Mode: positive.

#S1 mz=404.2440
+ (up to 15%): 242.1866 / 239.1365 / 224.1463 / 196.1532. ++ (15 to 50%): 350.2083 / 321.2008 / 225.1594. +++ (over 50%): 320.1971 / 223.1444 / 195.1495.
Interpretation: Likely formula C18H33N3O7 ([M+H]+, ion C18H34N3O7+). Class: Carboxylic acids and derivatives. tR 506 s.
Assigned peaks: 195.1495: C11H19N2O+; 223.1444: C12H19N2O2+ loss of C6H15NO5; 225.1594: C12H21N2O2+ loss of C6H13NO5; 242.1866: C12H24N3O2+ loss of C6H10O5; 320.1971: C17H26N3O3+ loss of CH8O4; 350.2083: C18H28N3O4+ loss of 3 H2O

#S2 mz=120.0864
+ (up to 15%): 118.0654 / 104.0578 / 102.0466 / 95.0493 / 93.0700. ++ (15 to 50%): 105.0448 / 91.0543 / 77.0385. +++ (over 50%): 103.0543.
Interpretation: Not annotated. tR 519 s.

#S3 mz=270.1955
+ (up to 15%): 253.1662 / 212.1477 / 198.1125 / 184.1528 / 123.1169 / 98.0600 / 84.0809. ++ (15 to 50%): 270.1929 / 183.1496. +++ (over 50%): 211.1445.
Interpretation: Tentatively cyclo(L-Leu-Arg), CC(C)CC1NC(=O)C(CCCNC(=N)N)NC1=O or a related isomer (C12H23N5O2, [M+H]+). Class: Carboxylic acids and derivatives. tR 526 s.
Structure candidates for C12H23N5O2 [M+H]+, most likely first: cyclo(L-Leu-Arg), CC(C)CC1NC(=O)C(CCCNC(=N)N)NC1=O 0.44; CCC(C)C1NC(=O)C(CCCNC(=N)N)NC1=O (in silico) 0.07; not listed 0.49
Assigned peaks: 84.0809: C5H10N+ loss of C7H14N4O2; 98.0600: C5H8NO+ loss of C7H16N4O; 123.1169: C9H15+ loss of C3H9N5O2; 183.1496: C10H19N2O+ loss of C2H5N3O; 211.1445: C11H19N2O2+ loss of CH5N3; 253.1662: C12H21N4O2+ loss of NH3; 270.1929: precursor

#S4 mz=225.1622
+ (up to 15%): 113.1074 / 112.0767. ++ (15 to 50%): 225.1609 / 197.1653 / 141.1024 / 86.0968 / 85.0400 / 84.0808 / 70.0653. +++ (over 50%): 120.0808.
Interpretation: Likely formula C12H20N2O2 ([M+H]+, ion C12H21N2O2+). tR 528 s.
Assigned peaks: 70.0653: C4H8N+ loss of C8H13NO2; 84.0808: C5H10N+ loss of C7H11NO2; 85.0400: C3H5N2O+ loss of C9H16O; 86.0968: C5H12N+ loss of C7H9NO2; 112.0767: C6H10NO+ loss of C6H11NO; 113.1074: C6H13N2+ loss of C6H8O2; 120.0808: C8H10N+ loss of C4H11NO2; 141.1024: C7H13N2O+ loss of C5H8O; 197.1653: C11H21N2O+ loss of CO; 225.1609: precursor

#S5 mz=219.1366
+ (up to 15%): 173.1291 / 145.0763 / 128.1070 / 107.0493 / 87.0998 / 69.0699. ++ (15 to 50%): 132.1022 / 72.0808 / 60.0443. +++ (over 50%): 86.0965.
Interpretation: Likely formula C9H18N2O4 ([M+H]+, ion C9H19N2O4+). Class: Carboxylic acids and derivatives. tR 535 s.
Structure candidates for C9H18N2O4 [M+H]+, most likely first: Serylleucine, CC(C)CC(NC(=O)C(N)CO)C(=O)O 0.30; Ser-Ile, CCC(C)C(NC(=O)C(N)CO)C(=O)O 0.13; not listed 0.57
Assigned peaks: 60.0443: C2H6NO+ loss of C7H13NO3; 72.0808: C4H10N+ loss of C5H9NO4; 86.0965: C5H12N+ loss of C4H7NO4; 128.1070: C7H14NO+ loss of C2H5NO3; 132.1022: C6H14NO2+ loss of C3H5NO2; 173.1291: C8H17N2O2+ loss of CH2O2

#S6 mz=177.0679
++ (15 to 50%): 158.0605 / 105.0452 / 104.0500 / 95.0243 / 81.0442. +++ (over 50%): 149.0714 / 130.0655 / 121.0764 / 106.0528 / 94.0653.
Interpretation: Tentative composition C9H9N2O2+. tR 537 s.
Assigned peaks: 81.0442: C4H5N2+ loss of C5H4O2; 94.0653: C6H8N+ loss of C3HNO2; 95.0243: C4H3N2O+ loss of C5H6O; 104.0500: C7H6N+ loss of C2H3NO2; 105.0452: C6H5N2+ loss of C3H4O2; 106.0528: C6H6N2+•; 121.0764: C7H9N2+ loss of C2O2; 149.0714: C8H9N2O+ loss of CO

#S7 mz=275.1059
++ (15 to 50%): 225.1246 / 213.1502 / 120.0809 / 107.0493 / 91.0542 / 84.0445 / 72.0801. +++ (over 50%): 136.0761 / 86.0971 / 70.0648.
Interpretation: Tentative composition C14H15N2O4+. Another ion of the same compound would help confirm this. tR 539 s.
Assigned peaks: 70.0648: C4H8N+; 72.0801: C4H10N+; 84.0445: C4H6NO+ loss of C10H9NO3; 91.0542: C7H7+ loss of C7H8N2O4; 107.0493: C7H7O+ loss of C7H8N2O3; 120.0809: C8H10N+ loss of C6H5NO4; 136.0761: C8H10NO+ loss of C6H5NO3

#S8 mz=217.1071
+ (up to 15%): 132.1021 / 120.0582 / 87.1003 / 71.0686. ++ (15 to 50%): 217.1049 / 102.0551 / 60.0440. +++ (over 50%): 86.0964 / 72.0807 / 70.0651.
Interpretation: Low-mass fragments fit 86.0964 C5H12N+, 72.0807 C4H10N+, 70.0651 C4H8N+, 60.0440 C2H6NO+. Possible markers: 86.0964 (leucine or isoleucine immonium), 70.0651 (proline immonium). tR 541 s.

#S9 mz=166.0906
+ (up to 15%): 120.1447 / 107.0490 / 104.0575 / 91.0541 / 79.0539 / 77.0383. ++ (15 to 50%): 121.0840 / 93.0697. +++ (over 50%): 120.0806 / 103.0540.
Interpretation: Not annotated. tR 543 s.

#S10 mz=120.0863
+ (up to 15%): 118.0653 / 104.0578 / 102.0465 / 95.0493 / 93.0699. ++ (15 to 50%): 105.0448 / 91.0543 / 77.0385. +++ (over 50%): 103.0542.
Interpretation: Unassigned. tR 543 s.

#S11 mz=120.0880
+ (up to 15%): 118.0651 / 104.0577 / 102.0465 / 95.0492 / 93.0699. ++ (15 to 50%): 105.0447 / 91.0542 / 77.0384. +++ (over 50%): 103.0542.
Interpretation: No annotation. tR 544 s.

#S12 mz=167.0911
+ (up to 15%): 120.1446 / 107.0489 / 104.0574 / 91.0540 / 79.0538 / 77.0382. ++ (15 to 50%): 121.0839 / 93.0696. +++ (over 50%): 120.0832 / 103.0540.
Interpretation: The ion is C9H12NO2+. What was isolated is the M+1 isotope of that ion. tR 545 s.

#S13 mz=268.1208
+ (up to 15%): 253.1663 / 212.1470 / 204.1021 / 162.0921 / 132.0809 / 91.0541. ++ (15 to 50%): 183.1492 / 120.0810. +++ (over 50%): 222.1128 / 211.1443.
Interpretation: Tentative composition C13H18NO5+. Some main peaks are unassigned, so the spectrum may be mixed. tR 553 s.

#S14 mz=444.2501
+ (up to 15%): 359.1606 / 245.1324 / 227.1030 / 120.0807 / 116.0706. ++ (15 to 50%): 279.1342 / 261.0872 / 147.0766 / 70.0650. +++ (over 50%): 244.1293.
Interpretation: Low-mass fragments fit 147.0766 C5H11N2O3+, 120.0807 C8H10N+, 116.0706 C5H10NO2+, 70.0650 C4H8N+. Possible markers: 70.0650 (proline immonium). tR 554 s.

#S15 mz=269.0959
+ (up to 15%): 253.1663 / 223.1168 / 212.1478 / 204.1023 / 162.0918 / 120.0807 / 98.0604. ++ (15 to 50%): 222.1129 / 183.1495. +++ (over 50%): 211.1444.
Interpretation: The ion is C10H18N2NaO3S+. Another ion of the same compound would help confirm this. Some main peaks are unassigned, so the spectrum may be mixed. tR 556 s.

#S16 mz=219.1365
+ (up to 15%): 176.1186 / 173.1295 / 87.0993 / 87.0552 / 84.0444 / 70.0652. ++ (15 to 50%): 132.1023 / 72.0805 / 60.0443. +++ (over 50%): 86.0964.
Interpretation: Likely formula C9H18N2O4 ([M+H]+, ion C9H19N2O4+). Class: Carboxylic acids and derivatives. tR 559 s.
Structure candidates for C9H18N2O4 [M+H]+, most likely first: Serylleucine, CC(C)CC(NC(=O)C(N)CO)C(=O)O 0.30; Ser-Ile, CCC(C)C(NC(=O)C(N)CO)C(=O)O 0.13; not listed 0.57
Assigned peaks: 60.0443: C2H6NO+ loss of C7H13NO3; 70.0652: C4H8N+ loss of C5H11NO4; 72.0805: C4H10N+ loss of C5H9NO4; 84.0444: C4H6NO+ loss of C5H13NO3; 86.0964: C5H12N+ loss of C4H7NO4; 87.0552: C3H7N2O+ loss of C6H12O3; 132.1023: C6H14NO2+ loss of C3H5NO2

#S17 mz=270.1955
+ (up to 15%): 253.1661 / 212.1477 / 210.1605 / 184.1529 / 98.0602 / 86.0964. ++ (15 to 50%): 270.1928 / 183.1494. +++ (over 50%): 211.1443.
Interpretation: Tentatively cyclo(L-Leu-Arg), CC(C)CC1NC(=O)C(CCCNC(=N)N)NC1=O or a related isomer (C12H23N5O2, [M+H]+). Class: Carboxylic acids and derivatives. tR 560 s.
Structure candidates for C12H23N5O2 [M+H]+, most likely first: cyclo(L-Leu-Arg), CC(C)CC1NC(=O)C(CCCNC(=N)N)NC1=O 0.20; CCC(C)C1NC(=O)C(CCCNC(=N)N)NC1=O (in silico) 0.08; not listed 0.72
Assigned peaks: 98.0602: C5H8NO+ loss of C7H16N4O; 183.1494: C10H19N2O+ loss of C2H5N3O; 211.1443: C11H19N2O2+ loss of CH5N3; 253.1661: C12H21N4O2+ loss of NH3; 270.1928: precursor

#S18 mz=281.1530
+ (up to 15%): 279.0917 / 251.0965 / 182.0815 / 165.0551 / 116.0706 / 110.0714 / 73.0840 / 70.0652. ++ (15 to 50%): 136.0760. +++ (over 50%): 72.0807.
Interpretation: [M+H]+ of C14H20N2O4; probably Val-Tyr, CC(C)C(N)C(=O)NC(Cc1ccc(O)cc1)C(=O)O or a near isomer. Class: Carboxylic acids and derivatives. tR 565 s.
Structure candidates for C14H20N2O4 [M+H]+, most likely first: Val-Tyr, CC(C)C(N)C(=O)NC(Cc1ccc(O)cc1)C(=O)O 0.84; not listed 0.16
Assigned peaks: 70.0652: C4H8N+; 72.0807: C4H10N+; 116.0706: C5H10NO2+ loss of C9H11NO2; 136.0760: C8H10NO+ loss of C6H11NO3; 165.0551: C9H9O3+ loss of C5H12N2O; 182.0815: C9H12NO3+ loss of C5H9NO

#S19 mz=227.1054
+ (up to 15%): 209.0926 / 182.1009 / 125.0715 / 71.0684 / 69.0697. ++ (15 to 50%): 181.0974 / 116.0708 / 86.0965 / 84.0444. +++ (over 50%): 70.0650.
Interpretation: Tentatively Cyclo(Pro-Glu), O=C(O)CCC1NC(=O)C2CCCN2C1=O or a related isomer (C10H14N2O4, [M+H]+). Class: Carboxylic acids and derivatives. tR 576 s.
Structure candidates for C10H14N2O4 [M+H]+, most likely first: Cyclo(Pro-Glu), O=C(O)CCC1NC(=O)C2CCCN2C1=O 0.63; CC(C(=O)O)N1CC(=O)N2CCCC2C1=O 0.04; not listed 0.33
Assigned peaks: 70.0650: C4H8N+ loss of C6H7NO4; 84.0444: C4H6NO+ loss of C6H9NO3; 86.0965: C5H12N+ loss of C5H3NO4; 116.0708: C5H10NO2+ loss of C5H5NO2; 181.0974: C9H13N2O2+ loss of CH2O2; 209.0926: C10H13N2O3+ loss of H2O

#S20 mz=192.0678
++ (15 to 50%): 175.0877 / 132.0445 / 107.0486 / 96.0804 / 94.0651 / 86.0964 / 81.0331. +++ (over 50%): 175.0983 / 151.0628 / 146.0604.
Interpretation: Likely formula C10H9NO3 ([M+H]+, ion C10H10NO3+). tR 576 s.
Assigned peaks: 81.0331: C5H5O+ loss of C5H5NO2; 94.0651: C6H8N+ loss of C4H2O3; 107.0486: C7H7O+ loss of C3H3NO2; 132.0445: C8H6NO+ loss of C2H4O2; 146.0604: C9H8NO+ loss of CH2O2; 151.0628: C8H9NO2+•

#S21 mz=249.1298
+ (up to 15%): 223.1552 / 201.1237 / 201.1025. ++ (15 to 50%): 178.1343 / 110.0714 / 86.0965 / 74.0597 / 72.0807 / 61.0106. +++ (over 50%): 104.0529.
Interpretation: Tentatively met-val, CSCCC(N)C(=O)NC(C(=O)O)C(C)C or a related isomer (C10H20N2O3S, [M+H]+). Class: Carboxylic acids and derivatives. tR 579 s.
Structure candidates for C10H20N2O3S [M+H]+, most likely first: met-val, CSCCC(N)C(=O)NC(C(=O)O)C(C)C 0.22; not listed 0.78
Assigned peaks: 61.0106: C2H5S+ loss of C8H16N2O3; 72.0807: C4H10N+ loss of C6H11NO3S; 74.0597: C3H8NO+ loss of C7H13NO2S; 86.0965: C5H12N+ loss of C5H9NO3S; 104.0529: C4H10NS+ loss of C6H11NO3; 201.1237: C9H17N2O3+ loss of CH4S

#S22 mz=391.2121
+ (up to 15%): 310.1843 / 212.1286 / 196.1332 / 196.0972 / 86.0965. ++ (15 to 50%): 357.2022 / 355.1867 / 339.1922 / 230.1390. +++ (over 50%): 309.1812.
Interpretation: Ranked ion formulas (unconfirmed): C17H31N2O8+ (score 0.23, explains 89%). Neutral losses: 2 H2O to 355.1867. Low-mass fragments fit 86.0965 C5H12N+. tR 581 s.

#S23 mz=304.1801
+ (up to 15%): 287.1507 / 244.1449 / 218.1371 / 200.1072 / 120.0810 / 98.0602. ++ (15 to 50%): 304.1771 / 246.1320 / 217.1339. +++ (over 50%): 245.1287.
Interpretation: Tentatively N=C(N)NCCCC1NC(=O)C(Cc2ccccc2)NC1=O or a related isomer (C15H21N5O2, [M+H]+). Class: Carboxylic acids and derivatives. tR 586 s.
Structure candidates for C15H21N5O2 [M+H]+, most likely first: N=C(N)NCCCC1NC(=O)C(Cc2ccccc2)NC1=O 0.44; not listed 0.56
Assigned peaks: 98.0602: C5H8NO+; 200.1072: C13H14NO+ loss of C2H8N4O; 217.1339: C13H17N2O+ loss of C2H5N3O; 244.1449: C14H18N3O+ loss of CH4N2O; 245.1287: C14H17N2O2+ loss of CH5N3; 287.1507: C15H19N4O2+ loss of NH3; 304.1771: precursor

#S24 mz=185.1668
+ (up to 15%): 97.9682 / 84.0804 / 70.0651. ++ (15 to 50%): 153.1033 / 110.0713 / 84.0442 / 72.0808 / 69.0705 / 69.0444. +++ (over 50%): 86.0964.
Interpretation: Tentative composition C10H21N2O+. This spectrum alone may not be enough to confirm it. tR 590 s.
Assigned peaks: 69.0444: C3H5N2+ loss of C7H16O; 69.0705: C5H9+ loss of C5H12N2O; 70.0651: C4H8N+ loss of C6H13NO; 72.0808: C4H10N+ loss of C6H11NO; 84.0442: C4H6NO+ loss of C6H15N; 84.0804: C5H10N+ loss of C5H11NO; 86.0964: C5H12N+ loss of C5H9NO

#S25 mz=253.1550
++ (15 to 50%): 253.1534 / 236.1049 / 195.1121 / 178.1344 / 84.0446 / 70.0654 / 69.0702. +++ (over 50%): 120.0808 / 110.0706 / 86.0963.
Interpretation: Low-mass fragments fit 120.0808 C8H10N+, 86.0963 C5H12N+, 84.0446 C4H6NO+, 70.0654 C4H8N+, 69.0702 C5H9+. Possible markers: 120.0808 (phenylalanine immonium), 86.0963 (leucine or isoleucine immonium), 84.0446 (glutamate or glutamine fragment). tR 591 s.

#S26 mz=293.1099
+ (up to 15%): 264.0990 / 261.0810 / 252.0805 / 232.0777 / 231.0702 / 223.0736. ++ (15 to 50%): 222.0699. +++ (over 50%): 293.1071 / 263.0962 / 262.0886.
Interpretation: Ranked ion formulas (unconfirmed): C13H17N4O2S+ (score 0.47, explains 80%). Neutral losses: CH2O to 263.0962, CH4O to 261.0810. tR 595 s.

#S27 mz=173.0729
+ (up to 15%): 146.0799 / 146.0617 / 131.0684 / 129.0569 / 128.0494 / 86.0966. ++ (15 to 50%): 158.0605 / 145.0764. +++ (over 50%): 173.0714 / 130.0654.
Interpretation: Likely formula C10H8N2O ([M+H]+, ion C10H9N2O+). tR 598 s.
Assigned peaks: 128.0494: C9H6N+ loss of CH3NO; 130.0654: C9H8N+ loss of HNCO; 145.0764: C9H9N2+ loss of CO; 173.0714: precursor

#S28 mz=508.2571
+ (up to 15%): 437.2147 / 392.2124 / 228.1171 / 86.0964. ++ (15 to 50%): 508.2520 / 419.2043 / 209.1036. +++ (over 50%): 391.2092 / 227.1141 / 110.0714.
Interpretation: Likely formula C22H33N7O7 ([M+H]+, ion C22H34N7O7+). Class: Polypeptides. tR 601 s.
Structure candidates for C22H33N7O7 [M+H]+, most likely first: CC(C)CC(NC(=O)CNC(=O)C1CCC(=O)N1)C(=O)NC(Cc1cnc[nH]1)C(=O)NC(C)C(=O)O (in silico) 0.12; CCC(C)C(NC(=O)CNC(=O)C1CCC(=O)N1)C(=O)NC(Cc1cnc[nH]1)C(=O)NC(C)C(=O)O (in silico) 0.07; not listed 0.81
Assigned peaks: 86.0964: C5H12N+; 110.0714: C5H8N3+; 209.1036: C9H13N4O2+; 227.1141: C9H15N4O3+; 391.2092: C18H27N6O4+ loss of C4H7NO3; 419.2043: C19H27N6O5+ loss of C3H7NO2; 437.2147: C19H29N6O6+ loss of C3H5NO; 508.2520: precursor

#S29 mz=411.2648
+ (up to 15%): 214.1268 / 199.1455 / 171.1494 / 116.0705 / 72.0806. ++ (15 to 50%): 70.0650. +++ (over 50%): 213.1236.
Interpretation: [M+H]+ of C20H34N4O5; probably CC(C)C(N)C(=O)NC(C(=O)N1CCCC1C(=O)N1CCCC1C(=O)O)C(C)C or a near isomer. Class: Polypeptides. tR 604 s.
Structure candidates for C20H34N4O5 [M+H]+, most likely first: CC(C)C(N)C(=O)NC(C(=O)N1CCCC1C(=O)N1CCCC1C(=O)O)C(C)C 0.76; not listed 0.24
Assigned peaks: 70.0650: C4H8N+; 72.0806: C4H10N+; 116.0705: C5H10NO2+; 213.1236: C10H17N2O3+ loss of C10H18N2O2

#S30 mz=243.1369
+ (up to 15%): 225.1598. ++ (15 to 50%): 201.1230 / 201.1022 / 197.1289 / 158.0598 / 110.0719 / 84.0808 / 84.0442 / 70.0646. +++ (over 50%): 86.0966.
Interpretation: Likely formula C11H18N2O4 ([M+H]+, ion C11H19N2O4+). Class: Carboxylic acids and derivatives. tR 605 s.
Assigned peaks: 70.0646: C4H8N+ loss of C7H11NO4; 84.0442: C4H6NO+ loss of C7H13NO3; 84.0808: C5H10N+ loss of C6H9NO4; 86.0966: C5H12N+ loss of C6H7NO4; 158.0598: C10H8NO+ loss of CH11NO3; 197.1289: C10H17N2O2+ loss of CH2O2; 201.1230: C9H17N2O3+ loss of C2H2O

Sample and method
MS platform: maXis
Preparation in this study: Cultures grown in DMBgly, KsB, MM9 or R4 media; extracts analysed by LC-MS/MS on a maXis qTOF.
Run details: medium: MM9; run type: medium control
Dataset: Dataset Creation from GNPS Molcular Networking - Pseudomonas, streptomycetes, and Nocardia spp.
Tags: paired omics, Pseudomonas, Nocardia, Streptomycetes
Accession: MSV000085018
